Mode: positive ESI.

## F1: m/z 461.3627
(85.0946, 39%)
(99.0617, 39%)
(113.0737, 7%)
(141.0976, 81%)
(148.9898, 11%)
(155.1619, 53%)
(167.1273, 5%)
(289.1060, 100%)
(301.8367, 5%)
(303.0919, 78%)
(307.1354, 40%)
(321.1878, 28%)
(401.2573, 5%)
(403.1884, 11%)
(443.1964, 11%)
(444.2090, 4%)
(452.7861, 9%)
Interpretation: Ion formula probably C29H49O4+. A better scan would help confirm this. Some main peaks are unassigned, so the spectrum may be mixed. RT 1720 s.

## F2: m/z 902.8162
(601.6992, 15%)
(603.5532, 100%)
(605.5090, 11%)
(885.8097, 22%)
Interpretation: The ion is C57H108NO6+. A better scan would help confirm this. RT 1683 s.

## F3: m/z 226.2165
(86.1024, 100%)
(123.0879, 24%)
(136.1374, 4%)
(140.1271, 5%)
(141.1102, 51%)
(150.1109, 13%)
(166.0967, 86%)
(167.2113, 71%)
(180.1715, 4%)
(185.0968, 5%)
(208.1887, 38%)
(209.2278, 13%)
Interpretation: Ion formula probably C14H28NO+. A better scan would help confirm this. Some main peaks are unassigned, so the spectrum may be mixed. RT 1713 s.

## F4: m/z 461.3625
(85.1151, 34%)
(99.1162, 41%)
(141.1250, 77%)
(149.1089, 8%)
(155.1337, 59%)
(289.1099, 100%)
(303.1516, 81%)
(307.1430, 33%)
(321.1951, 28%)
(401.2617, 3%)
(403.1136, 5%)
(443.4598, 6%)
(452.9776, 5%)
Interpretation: The ion is C29H49O4+. A better scan would help confirm this. Some main peaks are unassigned, so the spectrum may be mixed. RT 1645 s.

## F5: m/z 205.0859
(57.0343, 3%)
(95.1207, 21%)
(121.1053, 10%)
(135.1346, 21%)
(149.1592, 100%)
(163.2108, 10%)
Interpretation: The ion is C12H13O3+. A better scan would help confirm this. Some main peaks are unassigned, so the spectrum may be mixed. RT 1701 s.

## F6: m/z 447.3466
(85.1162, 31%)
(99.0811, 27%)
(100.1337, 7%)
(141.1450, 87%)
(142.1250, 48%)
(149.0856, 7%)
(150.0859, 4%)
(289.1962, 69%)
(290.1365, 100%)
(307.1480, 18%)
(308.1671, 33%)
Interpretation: Ion formula probably C28H47O4+. Some main peaks are unassigned, so the spectrum may be mixed. RT 1656 s.

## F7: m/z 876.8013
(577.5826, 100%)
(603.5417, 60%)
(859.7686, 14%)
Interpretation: Ion formula probably C55H106NO6+. RT 1680 s.

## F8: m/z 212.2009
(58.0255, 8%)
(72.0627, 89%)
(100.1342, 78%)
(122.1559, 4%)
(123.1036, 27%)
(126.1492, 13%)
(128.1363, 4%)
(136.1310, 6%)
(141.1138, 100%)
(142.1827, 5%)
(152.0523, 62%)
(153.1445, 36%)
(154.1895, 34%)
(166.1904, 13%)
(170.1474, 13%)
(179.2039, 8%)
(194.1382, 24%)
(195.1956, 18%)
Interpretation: Ion formula probably C13H26NO+. A better scan would help confirm this. Some main peaks are unassigned, so the spectrum may be mixed. RT 1719 s.

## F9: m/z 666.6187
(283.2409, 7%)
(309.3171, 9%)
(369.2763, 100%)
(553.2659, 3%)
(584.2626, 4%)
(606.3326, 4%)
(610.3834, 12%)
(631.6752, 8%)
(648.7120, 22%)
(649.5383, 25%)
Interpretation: Ion formula probably C45H80NO2+. A better scan would help confirm this. RT 1707 s.

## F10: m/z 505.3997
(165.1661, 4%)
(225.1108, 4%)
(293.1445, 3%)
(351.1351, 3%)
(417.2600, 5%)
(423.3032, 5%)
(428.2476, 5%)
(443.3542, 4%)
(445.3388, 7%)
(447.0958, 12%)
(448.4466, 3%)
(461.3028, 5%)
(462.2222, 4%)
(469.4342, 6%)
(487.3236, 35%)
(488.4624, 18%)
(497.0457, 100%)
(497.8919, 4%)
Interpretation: Ion formula probably C30H53N2O4+. A better scan would help confirm this. Some main peaks are unassigned, so the spectrum may be mixed. RT 1705 s.

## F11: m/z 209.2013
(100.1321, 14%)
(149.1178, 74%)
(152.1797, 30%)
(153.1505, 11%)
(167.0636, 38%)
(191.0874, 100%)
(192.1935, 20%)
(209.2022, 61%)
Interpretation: The ion is C13H25N2+. A better scan would help confirm this. RT 1692 s.

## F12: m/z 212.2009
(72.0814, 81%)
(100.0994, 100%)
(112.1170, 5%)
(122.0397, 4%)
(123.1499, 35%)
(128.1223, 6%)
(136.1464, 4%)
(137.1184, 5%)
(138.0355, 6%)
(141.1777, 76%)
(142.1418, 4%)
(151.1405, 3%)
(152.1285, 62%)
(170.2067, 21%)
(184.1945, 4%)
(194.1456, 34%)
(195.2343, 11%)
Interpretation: Ion formula probably C13H26NO+. Some main peaks are unassigned, so the spectrum may be mixed. RT 1670 s.

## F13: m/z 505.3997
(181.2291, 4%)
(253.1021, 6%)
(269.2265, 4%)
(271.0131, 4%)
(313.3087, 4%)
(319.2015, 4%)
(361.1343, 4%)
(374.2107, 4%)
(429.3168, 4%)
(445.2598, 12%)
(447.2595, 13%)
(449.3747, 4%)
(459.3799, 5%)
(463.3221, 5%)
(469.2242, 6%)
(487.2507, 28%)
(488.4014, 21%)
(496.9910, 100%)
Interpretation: Ion formula probably C30H53N2O4+. A better scan would help confirm this. Some main peaks are unassigned, so the spectrum may be mixed. RT 1672 s.

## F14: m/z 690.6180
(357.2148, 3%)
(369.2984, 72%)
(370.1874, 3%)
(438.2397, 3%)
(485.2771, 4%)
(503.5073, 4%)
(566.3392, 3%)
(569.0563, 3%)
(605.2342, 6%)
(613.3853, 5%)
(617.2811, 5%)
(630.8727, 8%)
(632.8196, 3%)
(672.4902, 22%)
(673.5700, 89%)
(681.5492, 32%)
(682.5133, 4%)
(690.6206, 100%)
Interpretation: Ion formula probably C47H80NO2+. A better scan would help confirm this. Some main peaks are unassigned, so the spectrum may be mixed. RT 1688 s.

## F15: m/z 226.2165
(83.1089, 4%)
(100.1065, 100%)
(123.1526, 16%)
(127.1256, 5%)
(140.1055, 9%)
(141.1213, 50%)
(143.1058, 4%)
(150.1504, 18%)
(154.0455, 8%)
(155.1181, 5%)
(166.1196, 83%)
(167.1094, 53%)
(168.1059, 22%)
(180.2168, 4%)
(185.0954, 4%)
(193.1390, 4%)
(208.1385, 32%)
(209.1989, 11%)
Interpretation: Ion formula probably C14H28NO+. A better scan would help confirm this. Some main peaks are unassigned, so the spectrum may be mixed. RT 1664 s.

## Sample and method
Acquired on: LTQ Velos ETD
Run type: pooled QC
Method: lipidomics LC-MS/MS positive mode
Study: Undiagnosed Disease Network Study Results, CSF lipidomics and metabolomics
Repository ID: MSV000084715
